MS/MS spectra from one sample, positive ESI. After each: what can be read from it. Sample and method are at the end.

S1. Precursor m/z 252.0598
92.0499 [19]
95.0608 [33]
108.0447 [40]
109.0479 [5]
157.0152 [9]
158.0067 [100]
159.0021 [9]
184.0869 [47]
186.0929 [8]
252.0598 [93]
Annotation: By mass alone: 108.0447 C6H6NO+, 95.0608 C5H7N2+. Formula: undetermined. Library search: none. tR 89 s.

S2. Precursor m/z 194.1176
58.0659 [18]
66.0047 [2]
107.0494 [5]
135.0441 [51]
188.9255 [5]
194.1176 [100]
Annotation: Neutral losses: C3H9N to 135.0441. Fragments: 135.0441 C8H7O2+, 58.0659 C3H8N+. Tentatively (4-carboxyphenyl)methyl-trimethylazanium, C[N+](C)(C)Cc1ccc(C(=O)O)cc1 (C11H16NO2, [M]+). Estimated probability 0.58. tR 102 s.
Chance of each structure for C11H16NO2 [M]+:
(4-carboxyphenyl)methyl-trimethylazanium, C[N+](C)(C)Cc1ccc(C(=O)O)cc1, p=0.58
(3-carboxyphenyl)methyl-trimethylazanium, C[N+](C)(C)Cc1cccc(C(=O)O)c1, p=0.06
not listed, p=0.36

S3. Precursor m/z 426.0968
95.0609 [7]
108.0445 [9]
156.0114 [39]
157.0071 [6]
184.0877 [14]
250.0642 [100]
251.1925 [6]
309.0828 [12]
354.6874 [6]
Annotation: Neutral losses: C6H8O6 to 250.0642. Peaks explained: 250.0642 C11H12N3O2S+, 184.0877 C11H10N3+, 156.0114 C6H6NO2S+. C17H20N3O8S+; most likely C17H19N3O8S as [M+H]+. No structure assigned. Estimated probability 0.73. tR 106 s.
Chance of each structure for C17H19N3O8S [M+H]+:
Nc1ccc(S(=O)(=O)N(c2ccccn2)C2OC(C(=O)O)C(O)C(O)C2O)cc1, p=0.47
O=C(O)C1OC(Nc2ccc(S(=O)(=O)Nc3ccccn3)cc2)C(O)C(O)C1O, p=0.06
not listed, p=0.47

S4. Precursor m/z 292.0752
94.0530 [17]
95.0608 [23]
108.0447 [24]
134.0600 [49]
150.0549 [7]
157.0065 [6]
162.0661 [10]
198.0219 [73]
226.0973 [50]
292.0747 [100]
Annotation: Fragment formulas: 226.0973 C13H12N3O+, 198.0219 C8H8NO3S+, 134.0600 C8H8NO+, 108.0447 C6H6NO+. Likely CC(=O)Nc1ccc(S(=O)(=O)Nc2ccccn2)cc1 (C13H13N3O3S, [M+H]+). Estimated probability 0.82. tR 134 s.
Chance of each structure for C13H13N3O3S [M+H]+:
CC(=O)Nc1ccc(S(=O)(=O)Nc2ccccn2)cc1, p=0.82
not listed, p=0.18

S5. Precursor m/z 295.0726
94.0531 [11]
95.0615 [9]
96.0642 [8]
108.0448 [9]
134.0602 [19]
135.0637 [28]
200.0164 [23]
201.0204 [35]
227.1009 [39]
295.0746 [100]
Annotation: By mass alone: 108.0448 C6H6NO+. Formula: undetermined. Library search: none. tR 137 s.

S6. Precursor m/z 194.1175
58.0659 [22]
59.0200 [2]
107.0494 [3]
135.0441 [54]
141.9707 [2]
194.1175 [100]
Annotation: Neutral losses: C3H9N to 135.0441. Fragment formulas: 135.0441 C8H7O2+, 107.0494 C7H7O+, 58.0659 C3H8N+. Tentatively (4-carboxyphenyl)methyl-trimethylazanium, C[N+](C)(C)Cc1ccc(C(=O)O)cc1 (C11H16NO2, [M]+). Estimated probability 0.58. tR 139 s.
Chance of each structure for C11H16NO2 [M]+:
(4-carboxyphenyl)methyl-trimethylazanium, C[N+](C)(C)Cc1ccc(C(=O)O)cc1, p=0.58
(3-carboxyphenyl)methyl-trimethylazanium, C[N+](C)(C)Cc1cccc(C(=O)O)c1, p=0.06
not listed, p=0.36

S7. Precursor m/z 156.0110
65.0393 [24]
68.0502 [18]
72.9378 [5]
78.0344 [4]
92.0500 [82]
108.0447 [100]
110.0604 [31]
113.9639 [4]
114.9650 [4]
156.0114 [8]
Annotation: Fragment formulas: 108.0447 C6H6NO+, 92.0500 C6H6N+. Likely Sulfanilic acid, Nc1ccc(S(=O)(=O)O)cc1 (C6H7NO3S, [M+H-H2O]+). Estimated probability 0.86. tR 139 s.
Chance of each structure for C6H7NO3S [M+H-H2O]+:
Sulfanilic acid, Nc1ccc(S(=O)(=O)O)cc1, p=0.86
not listed, p=0.14

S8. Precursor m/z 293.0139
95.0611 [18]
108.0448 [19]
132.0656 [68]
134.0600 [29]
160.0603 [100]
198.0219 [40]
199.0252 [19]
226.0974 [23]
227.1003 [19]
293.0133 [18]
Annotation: Tentatively sulfamethizole, Cc1nnc(NS(=O)(=O)c2ccc(N)cc2)s1 (C9H10N4O2S2, [M+Na]+). This ion alone may not settle the call. Estimated probability 0.63. tR 146 s.

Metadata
Source: Homo sapiens
Mass spectrometer: Q Exactive
Sample: clinical group: rheumatoid arthritis; method: C18 reverse phase, ESI positive, Q Exactive; material: blood plasma; extract: methanol-water (1:1); time: visit T3; treatment: anti-inflammatory diet
Data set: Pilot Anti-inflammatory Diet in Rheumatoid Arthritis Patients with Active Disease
Tags: rheumatoid arthritis, diet
